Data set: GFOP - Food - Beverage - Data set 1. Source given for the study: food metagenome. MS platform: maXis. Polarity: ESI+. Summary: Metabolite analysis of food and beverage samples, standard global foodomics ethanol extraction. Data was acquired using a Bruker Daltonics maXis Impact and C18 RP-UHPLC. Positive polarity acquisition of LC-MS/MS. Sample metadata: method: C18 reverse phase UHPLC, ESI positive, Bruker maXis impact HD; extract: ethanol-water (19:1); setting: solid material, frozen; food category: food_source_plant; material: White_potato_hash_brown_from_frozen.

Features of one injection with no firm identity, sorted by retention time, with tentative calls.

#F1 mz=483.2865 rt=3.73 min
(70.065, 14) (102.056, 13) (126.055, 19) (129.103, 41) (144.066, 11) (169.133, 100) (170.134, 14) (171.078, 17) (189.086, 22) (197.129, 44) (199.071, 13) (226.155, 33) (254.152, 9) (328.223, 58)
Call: Fragments with one fitting formula: 144.066 C6H10NO3+, 126.055 C6H8NO2+, 70.065 C4H8N+.

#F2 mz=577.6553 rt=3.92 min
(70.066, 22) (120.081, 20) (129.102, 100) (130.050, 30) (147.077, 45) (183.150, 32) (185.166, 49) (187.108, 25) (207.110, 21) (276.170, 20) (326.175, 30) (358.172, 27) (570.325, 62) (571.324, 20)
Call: Fragments with one fitting formula: 147.077 C5H11N2O3+, 130.050 C5H8NO3+.

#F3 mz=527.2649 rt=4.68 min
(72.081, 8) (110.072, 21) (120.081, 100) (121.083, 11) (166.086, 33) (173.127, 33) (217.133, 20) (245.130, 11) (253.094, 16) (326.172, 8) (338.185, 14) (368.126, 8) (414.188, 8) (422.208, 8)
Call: Fragments with one fitting formula: 166.086 C9H12NO2+, 120.081 C8H10N+, 72.081 C4H10N+.

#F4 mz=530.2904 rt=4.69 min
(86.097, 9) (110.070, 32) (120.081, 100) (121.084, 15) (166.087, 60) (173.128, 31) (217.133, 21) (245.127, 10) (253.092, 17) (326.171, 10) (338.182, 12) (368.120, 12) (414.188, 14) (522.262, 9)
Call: Fragments with one fitting formula: 173.128 C8H17N2O2+, 120.081 C8H10N+, 86.097 C5H12N+.

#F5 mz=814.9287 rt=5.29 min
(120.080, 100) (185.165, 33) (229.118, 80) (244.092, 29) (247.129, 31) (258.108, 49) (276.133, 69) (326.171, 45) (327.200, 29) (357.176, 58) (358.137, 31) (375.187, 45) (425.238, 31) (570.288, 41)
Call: Fragments with one fitting formula: 120.080 C8H10N+.

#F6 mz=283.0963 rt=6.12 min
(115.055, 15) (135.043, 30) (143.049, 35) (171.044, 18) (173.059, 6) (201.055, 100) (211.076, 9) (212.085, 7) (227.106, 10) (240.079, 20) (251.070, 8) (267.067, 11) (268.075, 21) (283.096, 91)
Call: Tentative composition C17H15O4+. Another ion of the same compound would help confirm this. Estimated probability 0.60.
Annotated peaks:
- 115.055 C9H7+ (loss of C8H8O4)
- 135.043 C8H7O2+ (loss of C9H8O2)
- 143.049 C10H7O+ (loss of C7H8O3)
- 171.044 C11H7O2+ (loss of C6H8O2)
- 173.059 C11H9O2+ (loss of C6H6O2)
- 201.055 C12H9O3+ (loss of C5H6O)
- 211.076 C14H11O2+ (loss of C3H4O2)
- 227.106 C15H15O2+ (loss of C2O2)
- 240.079 C15H12O3+•
- 251.070 C16H11O3+ (loss of CH4O)
- 283.096 C17H15O4+ (precursor)

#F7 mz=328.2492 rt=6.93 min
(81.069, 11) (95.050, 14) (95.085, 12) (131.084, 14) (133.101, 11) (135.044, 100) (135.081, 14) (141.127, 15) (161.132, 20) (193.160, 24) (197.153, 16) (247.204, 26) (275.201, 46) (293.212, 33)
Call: Precursor loses H2O + NH3 to 293.212. Fragments with one fitting formula: 141.127 C9H17O+, 95.085 C7H11+.

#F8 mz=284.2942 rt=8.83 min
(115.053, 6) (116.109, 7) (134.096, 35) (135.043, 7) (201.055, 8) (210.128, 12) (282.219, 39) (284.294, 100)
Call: Tentative composition C18H38NO+.

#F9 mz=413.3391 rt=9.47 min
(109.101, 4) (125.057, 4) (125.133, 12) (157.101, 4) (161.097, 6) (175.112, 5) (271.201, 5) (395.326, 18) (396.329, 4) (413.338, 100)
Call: Fragments with one fitting formula: 157.101 C12H13+, 109.101 C8H13+.

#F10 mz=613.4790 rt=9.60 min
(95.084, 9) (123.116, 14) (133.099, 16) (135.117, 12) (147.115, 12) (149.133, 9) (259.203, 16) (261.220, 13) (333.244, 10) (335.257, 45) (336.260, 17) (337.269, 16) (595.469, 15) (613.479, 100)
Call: Precursor loses H2O to 595.469. Fragments with one fitting formula: 135.117 C10H15+.

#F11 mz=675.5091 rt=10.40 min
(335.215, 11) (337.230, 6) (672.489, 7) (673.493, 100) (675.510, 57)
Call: Ranked ion formulas (unconfirmed): C35H71N4O6S+ 0.18.

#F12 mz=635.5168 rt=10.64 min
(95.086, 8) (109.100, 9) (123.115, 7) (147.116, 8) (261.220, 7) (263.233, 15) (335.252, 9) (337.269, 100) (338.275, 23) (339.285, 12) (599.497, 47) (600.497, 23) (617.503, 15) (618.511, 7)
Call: Fragments with one fitting formula: 95.086 C7H11+.

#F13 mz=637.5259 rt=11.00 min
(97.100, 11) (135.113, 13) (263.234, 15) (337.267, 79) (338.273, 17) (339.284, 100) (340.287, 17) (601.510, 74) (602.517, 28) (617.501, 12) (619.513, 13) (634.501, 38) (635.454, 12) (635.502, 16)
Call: No confident match or formula.

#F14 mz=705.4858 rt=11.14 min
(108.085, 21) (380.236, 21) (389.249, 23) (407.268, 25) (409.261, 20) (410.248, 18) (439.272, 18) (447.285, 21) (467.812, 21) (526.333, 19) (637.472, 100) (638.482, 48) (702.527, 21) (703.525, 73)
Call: Tentative composition C41H70O7P+. Another ion of the same compound would help confirm this.

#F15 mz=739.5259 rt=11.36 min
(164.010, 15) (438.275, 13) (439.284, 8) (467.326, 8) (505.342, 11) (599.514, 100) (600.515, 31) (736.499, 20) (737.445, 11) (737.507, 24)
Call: Ranked ion formulas (unconfirmed): C44H71N2O7+ 0.21.
